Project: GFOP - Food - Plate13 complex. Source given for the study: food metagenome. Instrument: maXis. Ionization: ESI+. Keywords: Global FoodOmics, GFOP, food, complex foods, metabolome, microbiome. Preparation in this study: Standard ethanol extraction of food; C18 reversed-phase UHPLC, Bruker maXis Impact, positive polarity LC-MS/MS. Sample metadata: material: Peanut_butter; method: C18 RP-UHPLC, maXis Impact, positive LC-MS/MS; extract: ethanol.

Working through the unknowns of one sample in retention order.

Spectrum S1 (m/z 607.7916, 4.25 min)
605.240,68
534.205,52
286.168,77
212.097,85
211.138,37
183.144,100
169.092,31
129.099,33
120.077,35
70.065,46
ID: By mass alone: 70.065 C4H8N+. Commonly read as 70.065 (proline immonium), though other structures fit. No confident formula. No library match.

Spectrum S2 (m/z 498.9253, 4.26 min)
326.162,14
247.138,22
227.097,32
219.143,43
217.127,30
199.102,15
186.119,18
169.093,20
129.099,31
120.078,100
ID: No confident formula. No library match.

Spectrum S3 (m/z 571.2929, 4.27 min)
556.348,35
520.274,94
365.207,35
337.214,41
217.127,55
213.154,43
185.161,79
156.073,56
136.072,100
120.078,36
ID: No confident formula. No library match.

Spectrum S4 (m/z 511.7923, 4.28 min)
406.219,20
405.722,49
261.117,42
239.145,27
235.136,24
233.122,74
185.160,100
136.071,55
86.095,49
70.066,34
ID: By mass alone: 86.095 C5H12N+, 70.066 C4H8N+. Commonly read as 86.095 (leucine or isoleucine immonium), 70.066 (proline immonium), though other structures fit. No confident formula. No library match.

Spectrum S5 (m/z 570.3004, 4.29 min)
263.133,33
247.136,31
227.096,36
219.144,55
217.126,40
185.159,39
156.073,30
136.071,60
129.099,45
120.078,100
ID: No confident formula. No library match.

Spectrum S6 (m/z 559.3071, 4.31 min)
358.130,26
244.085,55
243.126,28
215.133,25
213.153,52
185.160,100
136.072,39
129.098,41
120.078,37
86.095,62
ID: By mass alone: 86.095 C5H12N+. Commonly read as 86.095 (leucine or isoleucine immonium), though other structures fit. No confident formula. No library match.

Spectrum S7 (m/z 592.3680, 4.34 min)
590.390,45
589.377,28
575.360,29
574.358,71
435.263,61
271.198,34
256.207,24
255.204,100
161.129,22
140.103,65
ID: Mass differences fit H2O to 574.358. Tentative formulas, best first: C33H51N3NaO5+ 0.09. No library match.

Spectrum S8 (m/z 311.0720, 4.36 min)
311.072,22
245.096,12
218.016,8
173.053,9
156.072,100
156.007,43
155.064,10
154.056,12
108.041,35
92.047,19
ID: By mass alone: 173.053 C6H9N2O4+. Tentative formulas, best first: C10H11N6O6+ 0.17. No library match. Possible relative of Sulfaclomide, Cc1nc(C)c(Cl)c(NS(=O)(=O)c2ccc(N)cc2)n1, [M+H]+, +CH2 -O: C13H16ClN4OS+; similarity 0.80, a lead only.
